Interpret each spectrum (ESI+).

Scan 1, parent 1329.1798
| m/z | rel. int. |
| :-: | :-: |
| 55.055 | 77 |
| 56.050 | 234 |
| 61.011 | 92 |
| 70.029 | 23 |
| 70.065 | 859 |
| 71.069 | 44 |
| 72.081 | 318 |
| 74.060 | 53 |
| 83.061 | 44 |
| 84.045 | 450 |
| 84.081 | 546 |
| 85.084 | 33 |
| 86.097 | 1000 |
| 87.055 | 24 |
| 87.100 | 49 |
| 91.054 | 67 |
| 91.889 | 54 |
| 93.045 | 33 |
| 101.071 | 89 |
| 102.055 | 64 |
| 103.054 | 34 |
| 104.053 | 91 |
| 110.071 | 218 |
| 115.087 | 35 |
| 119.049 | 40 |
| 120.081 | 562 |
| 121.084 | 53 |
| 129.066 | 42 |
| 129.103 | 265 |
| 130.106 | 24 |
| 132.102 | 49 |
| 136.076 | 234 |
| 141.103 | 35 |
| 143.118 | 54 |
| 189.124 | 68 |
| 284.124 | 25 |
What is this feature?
Small ions: 143.118 C7H15N2O+, 136.076 C8H10NO+, 129.103 C6H13N2O+, 120.081 C8H10N+, 110.071 C5H8N3+, 102.055 C4H8NO2+, 101.071 C4H9N2O+, 91.054 C7H7+, 86.097 C5H12N+, 84.081 C5H10N+, 84.045 C4H6NO+, 74.060 C3H8NO+, 72.081 C4H10N+, 70.065 C4H8N+, 56.050 C3H6N+, 55.055 C4H7+. Often a marker: 136.076 (tyrosine immonium), 120.081 (phenylalanine immonium), 110.071 (histidine immonium); isomers are possible. No formula scored well. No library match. RT 3.7 min.

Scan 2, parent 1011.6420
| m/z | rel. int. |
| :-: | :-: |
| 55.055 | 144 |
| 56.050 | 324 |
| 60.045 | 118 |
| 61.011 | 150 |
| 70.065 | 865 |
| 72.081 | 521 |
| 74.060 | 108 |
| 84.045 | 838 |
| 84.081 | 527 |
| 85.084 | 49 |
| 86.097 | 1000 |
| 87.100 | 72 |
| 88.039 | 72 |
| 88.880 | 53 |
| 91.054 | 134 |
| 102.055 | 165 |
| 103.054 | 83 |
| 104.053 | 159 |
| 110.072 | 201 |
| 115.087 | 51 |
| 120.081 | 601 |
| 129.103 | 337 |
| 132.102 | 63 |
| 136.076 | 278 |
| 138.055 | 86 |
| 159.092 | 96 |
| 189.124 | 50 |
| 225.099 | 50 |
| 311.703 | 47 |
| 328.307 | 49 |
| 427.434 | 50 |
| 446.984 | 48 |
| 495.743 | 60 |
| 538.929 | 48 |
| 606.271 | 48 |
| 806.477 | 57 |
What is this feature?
Small ions: 159.092 C10H11N2+, 138.055 C7H8NO2+, 136.076 C8H10NO+, 132.102 C6H14NO2+, 129.103 C6H13N2O+, 120.081 C8H10N+, 115.087 C5H11N2O+, 110.072 C5H8N3+, 103.054 C8H7+, 102.055 C4H8NO2+, 91.054 C7H7+, 88.039 C3H6NO2+, 86.097 C5H12N+, 84.081 C5H10N+, 84.045 C4H6NO+, 74.060 C3H8NO+, 72.081 C4H10N+, 70.065 C4H8N+, 60.045 C2H6NO+, 56.050 C3H6N+, 55.055 C4H7+. Often a marker: 136.076 (tyrosine immonium), 120.081 (phenylalanine immonium), 110.072 (histidine immonium); isomers are possible. No formula scored well. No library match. RT 3.7 min.

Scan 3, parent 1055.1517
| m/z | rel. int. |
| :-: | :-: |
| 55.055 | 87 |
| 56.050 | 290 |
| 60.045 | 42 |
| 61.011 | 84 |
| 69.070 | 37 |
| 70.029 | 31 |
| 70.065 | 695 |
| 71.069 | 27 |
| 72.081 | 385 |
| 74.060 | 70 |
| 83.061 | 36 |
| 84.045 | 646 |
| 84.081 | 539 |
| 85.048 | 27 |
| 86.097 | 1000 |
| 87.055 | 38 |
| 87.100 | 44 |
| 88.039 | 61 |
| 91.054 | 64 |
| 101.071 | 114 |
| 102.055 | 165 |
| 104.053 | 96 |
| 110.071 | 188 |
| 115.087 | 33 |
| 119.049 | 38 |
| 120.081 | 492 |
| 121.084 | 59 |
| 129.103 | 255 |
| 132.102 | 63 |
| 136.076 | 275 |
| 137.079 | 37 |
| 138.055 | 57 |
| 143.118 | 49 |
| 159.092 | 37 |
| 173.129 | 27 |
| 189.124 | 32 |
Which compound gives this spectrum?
Small ions: 138.055 C7H8NO2+, 136.076 C8H10NO+, 132.102 C6H14NO2+, 129.103 C6H13N2O+, 120.081 C8H10N+, 110.071 C5H8N3+, 102.055 C4H8NO2+, 101.071 C4H9N2O+, 91.054 C7H7+, 88.039 C3H6NO2+, 86.097 C5H12N+, 84.081 C5H10N+, 84.045 C4H6NO+, 74.060 C3H8NO+, 72.081 C4H10N+, 70.065 C4H8N+, 56.050 C3H6N+, 55.055 C4H7+. Often a marker: 136.076 (tyrosine immonium), 120.081 (phenylalanine immonium), 110.071 (histidine immonium); isomers are possible. No formula scored well. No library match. RT 3.7 min.

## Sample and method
Sample origin: Homo sapiens
Acquired on: Q Exactive
Study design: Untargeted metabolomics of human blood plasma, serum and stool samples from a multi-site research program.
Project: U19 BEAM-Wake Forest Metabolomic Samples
Keywords: Serum, Plasma, Fecal
